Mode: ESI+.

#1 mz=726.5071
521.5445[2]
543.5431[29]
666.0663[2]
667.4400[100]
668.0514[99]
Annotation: Tentative composition C38H74NNaO8P+. A better scan would help confirm this. Some main peaks are unassigned, so the spectrum may be mixed. Retention 16.7 min.

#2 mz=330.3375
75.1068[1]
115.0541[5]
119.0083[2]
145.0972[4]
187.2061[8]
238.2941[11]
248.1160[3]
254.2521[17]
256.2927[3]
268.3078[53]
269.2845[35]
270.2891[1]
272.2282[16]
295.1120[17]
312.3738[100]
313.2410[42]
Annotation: Composition C20H44NO2+; not identified further. Some main peaks are unassigned, so the spectrum may be mixed. Retention 16.8 min.

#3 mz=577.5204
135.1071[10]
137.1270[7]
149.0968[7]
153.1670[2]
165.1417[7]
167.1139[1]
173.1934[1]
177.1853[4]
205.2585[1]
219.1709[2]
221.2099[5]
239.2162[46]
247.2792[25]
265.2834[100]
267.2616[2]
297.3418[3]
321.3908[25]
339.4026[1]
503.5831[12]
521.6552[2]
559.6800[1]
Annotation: Composition C37H69O4+; not identified further. A better scan would help confirm this. Some main peaks are unassigned, so the spectrum may be mixed. Retention 16.9 min.

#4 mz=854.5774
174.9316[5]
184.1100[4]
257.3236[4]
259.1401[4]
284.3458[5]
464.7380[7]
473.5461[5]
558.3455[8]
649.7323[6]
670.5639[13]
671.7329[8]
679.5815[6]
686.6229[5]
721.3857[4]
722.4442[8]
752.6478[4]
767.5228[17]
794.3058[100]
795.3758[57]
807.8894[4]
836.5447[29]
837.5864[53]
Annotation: Tentative composition C43H85NO13P+. A better scan would help confirm this. Some main peaks are unassigned, so the spectrum may be mixed. Retention 17.0 min.

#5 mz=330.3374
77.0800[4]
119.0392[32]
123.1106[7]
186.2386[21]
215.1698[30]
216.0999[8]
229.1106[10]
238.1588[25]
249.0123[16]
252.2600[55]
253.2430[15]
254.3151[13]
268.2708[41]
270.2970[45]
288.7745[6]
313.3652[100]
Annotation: Tentative composition C20H44NO2+. Some main peaks are unassigned, so the spectrum may be mixed. Retention 16.4 min.

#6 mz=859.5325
207.9362[2]
264.9942[1]
283.2427[100] (C21H31+)
577.5778[14]
599.5618[14] (C37H75O5+)
603.3293[1]
617.5631[2]
651.6130[2]
673.5964[6]
674.5922[3]
771.5439[3]
772.5255[1]
Annotation: Lipid PI 34:1 (C43H81O13P, [M+Na]+); chains and positions are not fixed. A better scan would help confirm this. (p = 0.90). Retention 17.0 min.

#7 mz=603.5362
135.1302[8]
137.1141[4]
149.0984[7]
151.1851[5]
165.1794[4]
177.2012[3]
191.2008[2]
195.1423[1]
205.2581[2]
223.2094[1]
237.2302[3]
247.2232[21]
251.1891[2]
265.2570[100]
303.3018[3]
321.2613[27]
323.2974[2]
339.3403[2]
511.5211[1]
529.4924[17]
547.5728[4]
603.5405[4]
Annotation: Tentative composition C39H71O4+. Some main peaks are unassigned, so the spectrum may be mixed. Retention 17.0 min.

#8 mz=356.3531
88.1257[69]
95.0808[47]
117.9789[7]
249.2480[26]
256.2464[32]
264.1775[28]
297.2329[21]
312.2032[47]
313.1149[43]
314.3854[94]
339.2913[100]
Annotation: Tentative composition C22H46NO2+. Some main peaks are unassigned, so the spectrum may be mixed. Retention 16.9 min.

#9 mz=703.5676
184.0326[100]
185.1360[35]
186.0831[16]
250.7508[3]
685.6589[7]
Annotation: Tentative composition C47H75O4+. A better scan would help confirm this. Retention 16.5 min.

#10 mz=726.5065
95.0860[1]
146.9822[100] (C2H5NaO4P+)
184.0741[3]
211.2063[2]
237.2219[2]
413.2067[2]
439.2226[4]
476.3126[1]
521.4578[44] (C33H61O4+)
541.4802[3]
542.4832[6]
543.4390[64] (C33H60NaO4+)
666.4766[3]
667.4312[23] (C35H65NaO8P+)
726.5058[9] (C38H74NNaO8P+ (precursor))
Annotation: Likely formula C38H74NO8P ([M+Na]+, ion C38H74NNaO8P+). Class: Glycerophospholipids. (p = 0.87). Retention 16.5 min.

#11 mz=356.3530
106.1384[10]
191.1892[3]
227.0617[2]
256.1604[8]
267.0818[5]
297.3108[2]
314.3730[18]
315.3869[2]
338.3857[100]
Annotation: Composition C22H46NO2+; not identified further. Some main peaks are unassigned, so the spectrum may be mixed. Retention 16.8 min.

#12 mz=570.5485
93.0702[4] (C7H9+)
95.0859[28] (C7H11+)
96.0921[4]
97.1020[9] (C7H13+)
107.0860[4] (C8H11+)
109.1015[14] (C8H13+)
111.1176[8] (C8H15+)
121.1016[13] (C9H13+)
123.1171[9] (C9H15+)
125.1328[2] (C9H17+)
135.1174[14] (C10H15+)
137.1329[3] (C10H17+)
139.1129[2] (C9H15O+)
149.1333[7] (C11H17+)
158.1930[3]
163.1491[3] (C12H19+)
172.2085[2]
207.2110[3] (C15H27+)
225.2222[19] (C15H29O+)
254.2867[10]
272.2977[17]
570.5494[100] (C35H72NO4+ (precursor))
Annotation: Tentative composition C35H72NO4+. A better scan would help confirm this. (p = 0.66). Retention 16.5 min.

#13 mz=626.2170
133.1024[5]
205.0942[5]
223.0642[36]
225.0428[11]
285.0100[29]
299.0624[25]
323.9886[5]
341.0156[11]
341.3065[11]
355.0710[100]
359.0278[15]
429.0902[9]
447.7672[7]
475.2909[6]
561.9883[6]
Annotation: Reads as siloxane background ion. (p = 0.95). Retention 16.4 min.

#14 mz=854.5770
131.1515[5]
133.0872[6] (C6H13O3+)
142.0599[6]
170.0248[5]
184.0738[100] (C5H15NO4P+)
286.9918[16]
291.2304[5]
341.9481[6]
452.8668[5]
470.5656[7]
550.6735[6]
567.6385[8]
606.6901[5]
Annotation: Tentative composition C43H85NO13P+. (p = 0.51). Retention 16.8 min.

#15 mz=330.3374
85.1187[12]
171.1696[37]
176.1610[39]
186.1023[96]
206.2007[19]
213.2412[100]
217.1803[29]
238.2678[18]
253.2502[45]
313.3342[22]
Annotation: Tentative composition C20H44NO2+. Some main peaks are unassigned, so the spectrum may be mixed. Retention 16.9 min.

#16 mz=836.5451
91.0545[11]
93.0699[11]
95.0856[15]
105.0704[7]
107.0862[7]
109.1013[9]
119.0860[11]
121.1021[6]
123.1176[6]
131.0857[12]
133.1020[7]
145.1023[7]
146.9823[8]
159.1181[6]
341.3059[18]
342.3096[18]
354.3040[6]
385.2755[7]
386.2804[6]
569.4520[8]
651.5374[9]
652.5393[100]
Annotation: Composition C46H79NO10P+; not identified further. Retention 17.0 min.

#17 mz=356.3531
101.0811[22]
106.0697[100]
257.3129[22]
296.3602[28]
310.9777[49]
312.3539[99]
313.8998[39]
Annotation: Composition C22H46NO2+; not identified further. Some main peaks are unassigned, so the spectrum may be mixed. Retention 16.6 min.

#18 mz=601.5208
93.0702[35] (C7H9+)
95.0858[53] (C7H11+)
97.0651[8] (C6H9O+)
97.1016[18] (C7H13+)
105.0702[8] (C8H9+)
107.0859[27] (C8H11+)
109.1016[32] (C8H13+)
121.1015[26] (C9H13+)
123.1175[22] (C9H15+)
131.0855[8] (C10H11+)
135.1172[18] (C10H15+)
137.1334[8] (C10H17+)
149.1326[9] (C11H17+)
159.1178[8] (C12H15+)
173.1337[8] (C13H17+)
205.1961[16] (C15H25+)
239.2380[18] (C16H31O+)
271.2425[10] (C20H31+)
313.2749[100] (C19H37O3+)
341.3062[11] (C21H41O3+)
367.2860[9] (C22H39O4+)
601.5220[76] (C39H69O4+ (precursor))
Annotation: Tentative composition C39H69O4+. Retention 16.6 min.

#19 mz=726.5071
95.0857[2]
109.1012[1]
146.9822[100] (C2H5NaO4P+)
184.0742[2]
211.2065[2]
219.2112[1]
237.2222[3]
285.2440[1]
413.2066[2]
439.2234[3]
521.4577[42] (C33H61O4+)
543.4398[58] (C33H60NaO4+)
667.4327[17] (C35H65NaO8P+)
726.5059[6] (C38H74NNaO8P+ (precursor))
Annotation: Likely formula C38H74NO8P ([M+Na]+, ion C38H74NNaO8P+). Class: Glycerophospholipids. (p = 0.87). Retention 16.7 min.

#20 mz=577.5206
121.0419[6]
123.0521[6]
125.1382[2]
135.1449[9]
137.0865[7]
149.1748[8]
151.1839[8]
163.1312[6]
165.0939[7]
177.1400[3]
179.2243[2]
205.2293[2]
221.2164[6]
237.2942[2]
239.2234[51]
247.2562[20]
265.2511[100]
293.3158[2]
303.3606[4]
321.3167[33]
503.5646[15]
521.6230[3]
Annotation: Tentative composition C37H69O4+. Retention 16.8 min.

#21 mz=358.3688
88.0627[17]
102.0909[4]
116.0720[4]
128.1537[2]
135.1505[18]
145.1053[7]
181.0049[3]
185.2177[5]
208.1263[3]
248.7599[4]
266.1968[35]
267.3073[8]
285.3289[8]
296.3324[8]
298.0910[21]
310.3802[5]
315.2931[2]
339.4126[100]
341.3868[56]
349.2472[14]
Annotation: Tentative composition C22H48NO2+. Retention 16.5 min.

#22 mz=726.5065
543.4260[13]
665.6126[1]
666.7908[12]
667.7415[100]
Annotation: Tentative composition C38H74NNaO8P+. A better scan would help confirm this. Some main peaks are unassigned, so the spectrum may be mixed. Retention 16.5 min.

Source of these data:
Sample origin: Homo sapiens
Acquired on: LTQ Orbitrap Velos
Time: 48 h
Strain: HEK293T
Material: cells
Project: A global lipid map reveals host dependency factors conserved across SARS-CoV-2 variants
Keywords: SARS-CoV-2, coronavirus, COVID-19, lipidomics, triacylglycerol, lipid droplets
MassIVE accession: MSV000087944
